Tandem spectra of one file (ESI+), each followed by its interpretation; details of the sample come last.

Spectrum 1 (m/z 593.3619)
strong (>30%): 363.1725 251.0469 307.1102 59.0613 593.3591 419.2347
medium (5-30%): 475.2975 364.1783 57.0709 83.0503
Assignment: Small ions: 83.0503 C5H7O+, 59.0613 C2H7N2+, 57.0709 C4H9+. Elutes at 145 s.

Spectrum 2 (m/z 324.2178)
strong (>30%): 149.0236 [C8H5O3+]
medium (5-30%): 205.0862 150.0271
Assignment: Tentatively 2-O-(3-methylbutyl) 1-O-pentyl benzene-1,2-dicarboxylate, CCCCCOC(=O)c1ccccc1C(=O)OCCC(C)C or a related isomer (C18H26O4, [M+NH4]+). Confidence 0.51. Elutes at 146 s.

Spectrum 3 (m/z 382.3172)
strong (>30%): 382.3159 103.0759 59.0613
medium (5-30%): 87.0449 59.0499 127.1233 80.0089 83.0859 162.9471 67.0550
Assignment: Tentative formulas, best first: C20H40N5O2+ (score 0.30, explains 81%). Small ions: 127.1233 C7H15N2+, 87.0449 C4H7O2+, 83.0859 C6H11+, 67.0550 C5H7+, 59.0613 C2H7N2+, 59.0499 C3H7O+. Elutes at 148 s.

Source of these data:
Organism: Homo sapiens
Study design: Plasma lipidomics to find lipid biomarkers for non-invasive diagnosis of malignant brain gliomas versus healthy controls. Untargeted LC-MS discovery cohort was analysed, with pooled plasma QC samples run throughout.
Material: plasma
Extract: chloroform/methanol (2:1)
Project: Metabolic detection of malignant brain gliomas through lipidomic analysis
